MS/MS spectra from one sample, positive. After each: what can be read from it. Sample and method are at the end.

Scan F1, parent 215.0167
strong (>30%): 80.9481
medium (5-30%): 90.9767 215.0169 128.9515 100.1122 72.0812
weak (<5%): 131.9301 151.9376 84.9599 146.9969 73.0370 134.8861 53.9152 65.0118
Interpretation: Likely inorganic or metal-containing ion. RT 27 s.

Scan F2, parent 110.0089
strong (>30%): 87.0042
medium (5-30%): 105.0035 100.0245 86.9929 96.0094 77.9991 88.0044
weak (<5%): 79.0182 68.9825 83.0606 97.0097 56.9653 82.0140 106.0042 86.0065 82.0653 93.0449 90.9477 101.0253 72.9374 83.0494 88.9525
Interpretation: Likely magnesium adduct ion: MgC3H4NO2+. RT 27 s.

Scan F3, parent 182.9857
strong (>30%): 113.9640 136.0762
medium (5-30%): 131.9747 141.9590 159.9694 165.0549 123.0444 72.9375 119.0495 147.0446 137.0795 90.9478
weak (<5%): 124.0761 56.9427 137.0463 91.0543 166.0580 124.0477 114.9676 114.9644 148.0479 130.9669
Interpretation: Likely iron adduct ion: FeC5H7N2O2+. RT 27 s.

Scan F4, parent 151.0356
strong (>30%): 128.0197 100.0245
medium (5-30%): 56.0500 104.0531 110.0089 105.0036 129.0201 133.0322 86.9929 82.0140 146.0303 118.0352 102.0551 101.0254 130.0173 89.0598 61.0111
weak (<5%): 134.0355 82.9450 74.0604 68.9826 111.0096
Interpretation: Likely magnesium adduct ion: MgC5H7N2O2+. This scan alone may not settle the call. RT 28 s.

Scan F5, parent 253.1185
strong (>30%): 120.0811 [C8H10N+] 80.9481
medium (5-30%): 121.0844 135.0032 138.9062 90.9766 82.9452 113.9641 243.0047 116.8479 111.8646
weak (<5%): 61.0196 54.0060
Interpretation: [M+H]+ of C12H16N2O4; probably H-Phe-Ser-OH, NC(Cc1ccccc1)C(=O)NC(CO)C(=O)O or a near isomer. Class: Carboxylic acids and derivatives. RT 28 s.
Structure candidates for C12H16N2O4 [M+H]+, most likely first: H-Phe-Ser-OH, NC(Cc1ccccc1)C(=O)NC(CO)C(=O)O, p=72%; other, p=28%

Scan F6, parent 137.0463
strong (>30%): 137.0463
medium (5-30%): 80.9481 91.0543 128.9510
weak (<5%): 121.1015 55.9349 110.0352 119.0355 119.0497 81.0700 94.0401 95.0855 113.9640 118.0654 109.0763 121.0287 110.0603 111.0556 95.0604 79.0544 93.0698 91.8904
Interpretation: Ion formula C5H5N4O+; adduct and structure open. RT 28 s.

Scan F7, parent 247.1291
strong (>30%): 72.0811 [C4H10N+ valine immonium] 118.0865 [C5H12NO2+ (piece *NC(C(=O)O)C(C)C)] 84.0446 [C4H6NO+]
medium (5-30%): 184.0973 [C9H14NO3+ (CH5NO2 lost)] 130.0503 [C5H8NO3+ (piece *C(=O)CCC(N)C(=O)O)] 247.1292 [C10H19N2O5+ precursor] 230.1024 [C10H16NO5+ (NH3 lost)] 156.1021 [C8H14NO2+ (C2H5NO3 lost)] 80.9481 119.0898
weak (<5%): 73.0845 231.1052 55.0547 [C4H7+] 229.1189 185.1008 203.0486 224.9276 102.0552 195.0202 57.9646 164.1726 85.9853
Interpretation: [M+H]+ of C10H18N2O5, probably gamma-glutamylvaline, CC(C)C(NC(=O)CCC(N)C(=O)O)C(=O)O. Class: Carboxylic acids and derivatives. RT 29 s.
Structure candidates for C10H18N2O5 [M+H]+, most likely first: gamma-glutamylvaline, CC(C)C(NC(=O)CCC(N)C(=O)O)C(=O)O, p=70%; 2-amino-5-[[(1S)-1-carboxybutyl]amino]-5-oxopentanoic acid, CCCC(NC(=O)CCC(N)C(=O)O)C(=O)O, p=4%; other, p=26%

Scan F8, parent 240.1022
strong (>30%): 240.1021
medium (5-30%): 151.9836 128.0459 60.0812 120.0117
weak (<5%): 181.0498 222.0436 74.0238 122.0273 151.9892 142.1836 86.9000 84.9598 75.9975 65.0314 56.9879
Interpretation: Small ions: 74.0238 C2H4NO2+, 60.0812 C3H10N+. RT 29 s.

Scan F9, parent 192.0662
strong (>30%): 146.0603 [C9H8NO+ (CH2O2 lost)] 174.0554 [C10H8NO2+ (H2O lost)]
medium (5-30%): 94.0651 [C6H8N+ (C4H2O3 lost)] 99.0078 [C4H3O3+ (C6H7N lost)] 129.0186 135.0444 [C8H7O2+ (C2H3NO lost)] 150.0552 [C8H8NO2+ (C2H2O lost)] 192.0660 [C10H10NO3+ precursor] 146.0272 132.0450 [C8H6NO+ (C2H4O2 lost)] 147.0637 135.0031 128.1074 128.0193 139.0028 151.9380 170.9736 142.9784 87.0441 [C4H7O2+] 114.0032 175.0578 116.9634
Interpretation: C10H10NO3+; most likely C10H9NO3 as [M+H]+. No structure assigned. RT 32 s.

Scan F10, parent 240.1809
strong (>30%): 195.1233 [C8H19O5+ (C2H7N lost)] 89.0599 [C4H9O2+] 133.0863
medium (5-30%): 151.9837 181.0500 120.0117 60.0812 91.8905 122.0274 137.0598 133.9249 113.1328 [C8H17+] 139.0762 101.9782 107.0705 [C4H11O3+] 158.1539 [C9H20NO+ (CH6O4 lost)] 86.1014 135.9391 229.2293 82.8821
Interpretation: [M+NH4]+ of C10H22O5; best candidate, uncertain: 3,6,9,12-Tetraoxatetradecan-1-ol, CCOCCOCCOCCOCCO. Class: Organooxygen compounds. RT 32 s.
Structure candidates for C10H22O5 [M+NH4]+, most likely first: 3,6,9,12-Tetraoxatetradecan-1-ol, CCOCCOCCOCCOCCO, p=59%; other, p=41%

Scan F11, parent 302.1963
strong (>30%): 302.1965 [C15H28NO5+ precursor] 202.1081 [C9H16NO4+]
medium (5-30%): 162.0761 [C6H12NO4+] 145.0500 [C6H9O4+ (piece *CCOC(=O)CCC(=O)O)] 203.1113
weak (<5%): 123.1171 [C9H15+] 85.0650 [C5H9O+] 57.0704 [C4H9+] 193.8853 226.8144 84.9599 76.9378 159.8886 55.9311 50.9519 52.9651
Interpretation: [M+H]+ of C15H27NO5, probably CC1(C)CC(O)CC(C)(C)N1CCOC(=O)CCC(=O)O. RT 32 s.
Structure candidates for C15H27NO5 [M+H]+, most likely first: CC1(C)CC(O)CC(C)(C)N1CCOC(=O)CCC(=O)O, p=72%; other, p=28%

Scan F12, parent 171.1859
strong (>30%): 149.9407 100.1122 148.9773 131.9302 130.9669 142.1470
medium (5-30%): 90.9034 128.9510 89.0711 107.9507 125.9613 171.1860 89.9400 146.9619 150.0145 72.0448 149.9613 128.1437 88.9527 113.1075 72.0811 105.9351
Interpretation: C10H23N2+; most likely C10H22N2 as [M+H]+. No structure assigned. Much of the strong signal is not assigned to this ion. RT 34 s.

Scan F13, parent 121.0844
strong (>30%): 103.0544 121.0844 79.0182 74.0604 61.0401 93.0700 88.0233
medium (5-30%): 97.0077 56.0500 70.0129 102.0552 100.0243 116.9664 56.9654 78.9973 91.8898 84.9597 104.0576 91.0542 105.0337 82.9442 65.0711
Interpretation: Ion formula probably C8H10N+. What was isolated is the M+1 isotope of that ion. RT 34 s.

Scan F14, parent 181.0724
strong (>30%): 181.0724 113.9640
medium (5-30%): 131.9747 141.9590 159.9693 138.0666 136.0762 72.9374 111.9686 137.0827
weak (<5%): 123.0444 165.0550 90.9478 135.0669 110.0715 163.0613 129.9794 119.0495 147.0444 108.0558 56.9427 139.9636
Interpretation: Ion formula C7H9N4O2+; adduct and structure open. Much of the strong signal is not assigned to this ion. RT 36 s.

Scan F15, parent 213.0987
strong (>30%): 185.1038 [C7H13N4O2+ (CO lost)]
medium (5-30%): 88.0758 [C4H10NO+] 170.0802 [C6H10N4O2+•] 82.9451 149.9407 139.0033 168.0294 100.1122 84.9598 167.9278 109.0171
weak (<5%): 72.0807 [C4H10N+] 70.0655 [C4H8N+] 168.1024 101.8723
Interpretation: [M+H]+ of C8H12N4O3; best candidate, uncertain: CN(C=O)c1c(N)n(C)c(=O)n(C)c1=O. RT 37 s.
Structure candidates for C8H12N4O3 [M+H]+, most likely first: CN(C=O)c1c(N)n(C)c(=O)n(C)c1=O, p=64%; other, p=36%

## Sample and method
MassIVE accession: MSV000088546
